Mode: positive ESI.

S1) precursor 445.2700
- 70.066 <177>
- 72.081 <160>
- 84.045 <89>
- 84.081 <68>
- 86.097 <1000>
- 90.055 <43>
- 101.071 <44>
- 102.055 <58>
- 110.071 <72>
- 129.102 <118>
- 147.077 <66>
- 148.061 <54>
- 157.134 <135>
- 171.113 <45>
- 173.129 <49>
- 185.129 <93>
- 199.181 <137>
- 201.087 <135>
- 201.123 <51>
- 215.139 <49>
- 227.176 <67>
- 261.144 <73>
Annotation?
Formula candidates: C25H37N2O5+ (score 0.78, explains 96%). If C25H37N2O5+: fragment formulas: 261.144 C11H21N2O5+, 227.176 C12H23N2O2+, 215.139 C10H19N2O3+, 201.123 C9H17N2O3+, 201.087 C8H13N2O4+, 199.181 C11H23N2O+, 185.129 C9H17N2O2+, 173.129 C8H17N2O2+, 171.113 C8H15N2O2+, 157.134 C8H17N2O+, 148.061 C5H10NO4+, 147.077 C5H11N2O3+, 102.055 C4H8NO2+, 101.071 C4H9N2O+, 90.055 C3H8NO2+, 86.097 C5H12N+, 84.081 C5H10N+, 84.045 C4H6NO+, 72.081 C4H10N+, 70.066 C4H8N+. Observed at 137 s.

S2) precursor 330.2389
- 70.065 <126> = C4H8N+
- 72.081 <539> = C4H10N+
- 84.081 <32>
- 86.097 <1000> = C5H12N+
- 136.076 <37>
- 185.165 <674> = C10H21N2O+
- 186.169 <37>
- 213.160 <218> = C11H21N2O2+
- 215.139 <37>
- 216.143 <49>
- 217.156 <52>
- 231.171 <57> = C11H23N2O3+
What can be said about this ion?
C16H32N3O4+; most likely C16H31N3O4 as [M+H]+. No structure assigned. Likely class: Polypeptides. Observed at 138 s.
Structure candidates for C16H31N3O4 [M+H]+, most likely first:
  Leu-Val-Val, CC(C)CC(N)C(=O)NC(C(=O)NC(C(=O)O)C(C)C)C(C)C: 0.11
  Ile-Val-Val, CCC(C)C(N)C(=O)NC(C(=O)NC(C(=O)O)C(C)C)C(C)C: 0.05
  Val-Ile-Val, CCC(C)C(NC(=O)C(N)C(C)C)C(=O)NC(C(=O)O)C(C)C: 0.05
  Val-Leu-Val, CC(C)CC(NC(=O)C(N)C(C)C)C(=O)NC(C(=O)O)C(C)C: 0.03
  not listed: 0.76

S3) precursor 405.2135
- 70.065 <709> = C4H8N+
- 72.081 <301> = C4H10N+
- 84.045 <94> = C4H6NO+
- 84.081 <206> = C5H10N+
- 86.097 <1000> = C5H12N+
- 87.100 <143>
- 104.053 <183>
- 110.071 <203> = C5H8N3+
- 116.071 <127> = C5H10NO2+
- 129.102 <285>
- 130.065 <163> = C9H8N+
- 143.118 <129> = C7H15N2O+
- 155.118 <126> = C8H15N2O+
- 159.092 <430> = C10H11N2+
- 170.060 <211> = C11H8NO+
- 187.087 <204> = C11H11N2O+
- 200.143 <152> = C14H18N+
- 203.121 <130>
- 255.150 <244> = C16H19N2O+
- 263.139 <105> = C14H19N2O3+
- 272.176 <497> = C16H22N3O+
- 405.211 <140> = C20H29N4O5+ precursor
Which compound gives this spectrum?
Tentatively CCC(C)C(NC(=O)C(N)Cc1c[nH]c2ccccc12)C(=O)NC(CO)C(=O)O or a related isomer (C20H28N4O5, [M+H]+). Likely class: Polypeptides. Observed at 138 s.
Structure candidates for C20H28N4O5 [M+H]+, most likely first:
  CCC(C)C(NC(=O)C(N)Cc1c[nH]c2ccccc12)C(=O)NC(CO)C(=O)O: 0.15
  CC(C)CC(NC(=O)C(N)Cc1c[nH]c2ccccc12)C(=O)NC(CO)C(=O)O: 0.05
  not listed: 0.80

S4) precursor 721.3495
- 65.986 <54>
- 70.065 <1000> = C4H8N+
- 72.081 <236> = C4H10N+
- 84.044 <90> = C4H6NO+
- 84.081 <70> = C5H10N+
- 86.097 <655> = C5H12N+
- 87.100 <74>
- 101.071 <70> = C4H9N2O+
- 104.053 <85>
- 108.950 <61>
- 110.071 <140> = C5H8N3+
- 120.081 <117> = C8H10N+
- 129.102 <266>
- 169.097 <261> = C8H13N2O2+
- 199.109 <62> = C12H16NaO+
- 236.137 <88>
- 378.210 <84>
- 404.227 <402>
- 468.133 <59>
- 476.215 <111>
- 641.387 <66>
- 721.348 <425> = C30H50N8NaO11+ precursor
Annotation?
C30H50N8NaO11+; most likely C30H50N8O11 as [M+Na]+. No structure assigned. Another ion of the same compound would help confirm this. Observed at 139 s.

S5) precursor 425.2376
- 70.065 <244> = C4H8N+
- 72.081 <98> = C4H10N+
- 84.044 <53> = C4H6NO+
- 84.081 <194> = C5H10N+
- 86.097 <286> = C5H12N+
- 110.071 <85> = C5H8N3+
- 116.071 <35> = C5H10NO2+
- 120.081 <80> = C8H10N+
- 129.102 <123>
- 142.048 <59> = C4H9NNaO3+
- 154.084 <49> = C6H13NNaO2+
- 156.077 <37> = C6H10N3O2+
- 165.100 <39> = C7H14N2NaO+
- 192.111 <74> = C8H15N3NaO+
- 211.106 <188> = C8H16N2NaO3+
- 278.184 <321> = C13H25N3NaO2+
- 306.179 <125> = C14H25N3NaO3+
- 324.190 <395> = C14H27N3NaO4+
- 363.237 <180> = C17H32N4NaO3+
- 381.211 <46> = C16H30N4NaO5+
- 407.226 <54> = C18H32N4NaO5+
- 425.238 <1000> = C18H34N4NaO6+ precursor
Best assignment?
C18H34N4NaO6+; most likely C18H34N4O6 as [M+Na]+. No structure assigned. Observed at 139 s.

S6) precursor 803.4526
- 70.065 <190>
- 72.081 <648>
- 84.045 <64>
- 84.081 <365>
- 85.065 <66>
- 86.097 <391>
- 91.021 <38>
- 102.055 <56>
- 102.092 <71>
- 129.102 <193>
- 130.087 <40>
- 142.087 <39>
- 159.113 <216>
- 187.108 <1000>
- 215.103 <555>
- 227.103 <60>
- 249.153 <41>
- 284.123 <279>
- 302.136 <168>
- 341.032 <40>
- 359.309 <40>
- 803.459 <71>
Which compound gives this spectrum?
Fragments with one fitting formula: 159.113 C7H15N2O2+, 102.092 C5H12NO+, 102.055 C4H8NO2+, 86.097 C5H12N+, 85.065 C5H9O+, 84.081 C5H10N+, 84.045 C4H6NO+, 72.081 C4H10N+, 70.065 C4H8N+. Commonly read as 86.097 (leucine or isoleucine immonium), 84.081 (lysine or pipecolate immonium), 70.065 (proline immonium), though other structures fit. Observed at 140 s.

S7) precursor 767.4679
- 70.066 <784> = C4H8N+
- 72.081 <107> = C4H10N+
- 84.044 <57> = C4H6NO+
- 84.081 <1000> = C5H10N+
- 86.096 <444> = C5H12N+
- 101.071 <152> = C4H9N2O+
- 102.092 <112> = C5H12NO+
- 110.071 <431> = C5H8N3+
- 129.102 <390>
- 141.102 <131> = C7H13N2O+
- 155.118 <230> = C8H15N2O+
- 157.134 <70> = C8H17N2O+
- 169.097 <58> = C8H13N2O2+
- 185.129 <69> = C9H17N2O2+
- 197.165 <150> = C11H21N2O+
- 214.192 <51> = C11H24N3O+
- 215.140 <52> = C10H19N2O3+
- 224.178 <56>
- 225.099 <53> = C9H13N4O3+
- 245.113 <612> = C10H17N2O5+
- 342.167 <656>
- 426.311 <64> = C26H40N3O2+
Best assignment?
C36H63N8O10+; most likely C36H62N8O10 as [M+H]+. No structure assigned. Observed at 141 s.

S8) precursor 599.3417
- 70.066 <1000> = C4H8N+
- 72.081 <294> = C4H10N+
- 84.045 <90> = C4H6NO+
- 84.081 <290> = C5H10N+
- 86.097 <512> = C5H12N+
- 110.071 <162> = C5H8N3+
- 129.102 <194>
- 141.103 <68> = C7H13N2O+
- 143.118 <117> = C7H15N2O+
- 157.134 <126> = C8H17N2O+
- 169.097 <80> = C8H13N2O2+
- 171.113 <97> = C8H15N2O2+
- 183.149 <368> = C10H19N2O+
- 185.129 <181> = C9H17N2O2+
- 187.108 <297> = C8H15N2O3+
- 199.108 <76> = C9H15N2O3+
- 199.181 <66> = C11H23N2O+
- 211.144 <196> = C11H19N2O2+
- 227.103 <87>
- 229.118 <70> = C10H17N2O4+
- 358.198 <239> = C16H28N3O6+
- 374.156 <80> = C15H24N3O8+
What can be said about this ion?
Ion formula probably C27H47N6O9+. Observed at 141 s.

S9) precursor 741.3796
- 70.065 <1000> = C4H8N+
- 72.081 <102> = C4H10N+
- 74.060 <96> = C3H8NO+
- 86.097 <363> = C5H12N+
- 110.071 <90> = C5H8N3+
- 116.071 <130> = C5H10NO2+
- 129.102 <177>
- 141.103 <110> = C7H13N2O+
- 169.097 <160> = C8H13N2O2+
- 171.077 <99> = C7H11N2O3+
- 183.149 <580> = C10H19N2O+
- 195.076 <163> = C9H11N2O3+
- 196.061 <111>
- 203.103 <181> = C8H15N2O4+
- 211.145 <345> = C11H19N2O2+
- 212.104 <88> = C9H14N3O3+
- 213.087 <149> = C9H13N2O4+
- 230.114 <150> = C9H16N3O4+
- 231.098 <257> = C9H15N2O5+
- 302.135 <91> = C12H20N3O6+
- 325.187 <576> = C15H25N4O4+
- 440.251 <191>
What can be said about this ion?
C32H53N8O12+; most likely C32H52N8O12 as [M+H]+. No structure assigned. Observed at 142 s.
Structure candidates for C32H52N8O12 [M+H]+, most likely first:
  CC(C)CC(NC(=O)C1CCCN1C(=O)C(C)NC(=O)C(CCC(=O)O)NC(=O)C(N)C(C)O)C(=O)NC(CC(N)=O)C(=O)N1CCCC1C(=O)O (in silico): 0.12
  not listed: 0.88

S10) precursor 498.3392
- 70.066 <1000> = C4H8N+
- 72.081 <441> = C4H10N+
- 84.045 <101> = C4H6NO+
- 84.081 <157> = C5H10N+
- 86.097 <626> = C5H12N+
- 87.055 <149> = C3H7N2O+
- 102.055 <91> = C4H8NO2+
- 110.071 <398> = C5H8N3+
- 112.087 <130> = C5H10N3+
- 116.071 <184> = C5H10NO2+
- 120.081 <92> = C8H10N+
- 129.102 <294>
- 136.076 <80> = C8H10NO+
- 157.109 <95> = C6H13N4O+
- 183.149 <124> = C10H19N2O+
- 211.145 <85> = C11H19N2O2+
- 213.124 <214> = C10H17N2O3+
- 225.171 <325> = C11H21N4O+
- 271.140 <84> = C11H19N4O4+
- 385.219 <113> = C16H29N6O5+
- 402.201 <156>
- 498.341 <478> = C23H44N7O5+ precursor
What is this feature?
C23H44N7O5+; most likely C23H43N7O5 as [M+H]+. No structure assigned. Observed at 142 s.
Structure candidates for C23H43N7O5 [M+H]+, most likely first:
  CCC(C)C(NC(=O)C(N)CCCNC(=N)N)C(=O)NC(C(=O)N1CCCC1C(=O)O)C(C)CC (in silico): 0.04
  CCC(C)C(NC(=O)C(N)CCCNC(=N)N)C(=O)NC(CC(C)C)C(=O)N1CCCC1C(=O)O (in silico): 0.03
  CCC(C)C(NC(=O)C(CC(C)C)NC(=O)C(N)CCCNC(=N)N)C(=O)N1CCCC1C(=O)O (in silico): 0.03
  not listed: 0.90

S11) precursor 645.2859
- 70.065 <715> = C4H8N+
- 72.081 <203> = C4H10N+
- 84.045 <113> = C4H6NO+
- 84.081 <254> = C5H10N+
- 86.097 <1000> = C5H12N+
- 87.056 <190> = C3H7N2O+
- 87.100 <41>
- 101.071 <46> = C4H9N2O+
- 102.055 <131> = C4H8NO2+
- 110.071 <299> = C5H8N3+
- 129.102 <373>
- 130.050 <43> = C5H8NO3+
- 147.077 <102> = C5H11N2O3+
- 173.129 <126> = C8H17N2O2+
- 187.144 <231> = C9H19N2O2+
- 199.181 <38>
- 201.123 <199>
- 215.139 <252> = C10H19N2O3+
- 217.119 <112> = C9H17N2O4+
- 225.171 <46> = C11H21N4O+
- 243.134 <44> = C11H19N2O4+
- 544.238 <78> = C24H35N5NaO8+
What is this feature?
C28H42N6NaO10+; most likely C28H42N6O10 as [M+Na]+. No structure assigned. Likely class: Polypeptides. Another ion of the same compound would help confirm this. Observed at 142 s.

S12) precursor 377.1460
- 56.050 <56> = C3H6N+
- 57.034 <79> = C3H5O+
- 69.034 <146> = C4H5O+
- 70.065 <463> = C4H8N+
- 71.049 <40> = C4H7O+
- 72.081 <138> = C4H10N+
- 74.060 <51> = C3H8NO+
- 84.045 <63> = C4H6NO+
- 84.081 <132> = C5H10N+
- 86.097 <376> = C5H12N+
- 99.044 <99> = C5H7O2+
- 102.055 <41> = C4H8NO2+
- 104.053 <85>
- 110.071 <151> = C5H8N3+
- 120.081 <101> = C8H10N+
- 129.102 <114>
- 172.087 <110> = C10H10N3+
- 216.077 <75> = C11H10N3O2+
- 243.088 <1000> = C12H11N4O2+
- 244.092 <63>
- 359.136 <42> = C17H19N4O5+
- 377.146 <890> = C17H21N4O6+ precursor
What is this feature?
[M+H]+ of C17H20N4O6, probably Riboflavin, Cc1cc2nc3c(=O)[nH]c(=O)nc-3n(CC(O)C(O)C(O)CO)c2cc1C. Likely class: Pteridines and derivatives. Observed at 143 s.
Structure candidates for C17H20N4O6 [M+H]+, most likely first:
  Riboflavin, Cc1cc2nc3c(=O)[nH]c(=O)nc-3n(CC(O)C(O)C(O)CO)c2cc1C: 0.88
  not listed: 0.12

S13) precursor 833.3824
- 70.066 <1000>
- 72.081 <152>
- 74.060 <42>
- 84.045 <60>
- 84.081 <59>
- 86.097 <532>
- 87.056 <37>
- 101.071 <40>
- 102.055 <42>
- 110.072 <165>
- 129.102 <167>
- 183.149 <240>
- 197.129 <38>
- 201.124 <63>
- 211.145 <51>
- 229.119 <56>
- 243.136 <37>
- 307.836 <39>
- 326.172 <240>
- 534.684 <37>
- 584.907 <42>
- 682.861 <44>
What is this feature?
Fragments with one fitting formula: 110.072 C5H8N3+, 86.097 C5H12N+, 84.081 C5H10N+, 84.045 C4H6NO+, 72.081 C4H10N+, 70.066 C4H8N+. Commonly read as 110.072 (histidine immonium), 86.097 (leucine or isoleucine immonium), 70.066 (proline immonium), though other structures fit. Observed at 143 s.

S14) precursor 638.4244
- 70.065 <421> = C4H8N+
- 72.081 <78> = C4H10N+
- 84.045 <50> = C4H6NO+
- 84.081 <1000> = C5H10N+
- 86.097 <213> = C5H12N+
- 101.108 <74> = C5H13N2+
- 104.053 <51>
- 110.072 <86> = C5H8N3+
- 116.071 <167> = C5H10NO2+
- 120.081 <75> = C8H10N+
- 129.102 <236>
- 141.102 <63> = C7H13N2O+
- 155.118 <276> = C8H15N2O+
- 169.097 <70> = C8H13N2O2+
- 181.134 <50> = C10H17N2O+
- 197.165 <142> = C11H21N2O+
- 213.124 <689> = C10H17N2O3+
- 214.127 <51>
- 214.192 <54> = C11H24N3O+
- 285.229 <75> = C14H29N4O2+
- 398.313 <51> = C20H40N5O3+
- 426.309 <195> = C21H40N5O4+
Annotation?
C31H56N7O7+; most likely C31H55N7O7 as [M+H]+. No structure assigned. Likely class: Polypeptides. Observed at 143 s.

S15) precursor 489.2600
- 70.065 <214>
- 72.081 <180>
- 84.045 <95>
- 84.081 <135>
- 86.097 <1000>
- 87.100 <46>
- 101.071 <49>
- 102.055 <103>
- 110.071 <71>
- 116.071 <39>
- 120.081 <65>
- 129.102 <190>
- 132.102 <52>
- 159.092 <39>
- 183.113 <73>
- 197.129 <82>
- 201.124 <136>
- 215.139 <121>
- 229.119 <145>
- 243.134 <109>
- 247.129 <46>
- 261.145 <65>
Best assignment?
Formula candidates: C26H37N2O7+ (score 0.65, explains 93%). If C26H37N2O7+: assigned ions: 261.145 C11H21N2O5+, 247.129 C10H19N2O5+, 243.134 C11H19N2O4+, 229.119 C10H17N2O4+, 215.139 C10H19N2O3+, 201.124 C9H17N2O3+, 197.129 C10H17N2O2+, 183.113 C9H15N2O2+, 132.102 C6H14NO2+, 120.081 C8H10N+, 102.055 C4H8NO2+, 101.071 C4H9N2O+, 86.097 C5H12N+, 84.081 C5H10N+, 84.045 C4H6NO+, 72.081 C4H10N+, 70.065 C4H8N+. Observed at 144 s.

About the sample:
Species: Mus musculus
Mass spectrometer: Q Exactive
Study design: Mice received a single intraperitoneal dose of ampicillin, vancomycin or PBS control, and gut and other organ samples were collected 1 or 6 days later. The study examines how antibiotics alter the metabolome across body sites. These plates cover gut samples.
Material: duodenum
Extract: methanol-water (1:1)
Method: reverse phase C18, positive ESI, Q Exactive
Project: ABX 3D Mouse Plates 1-16
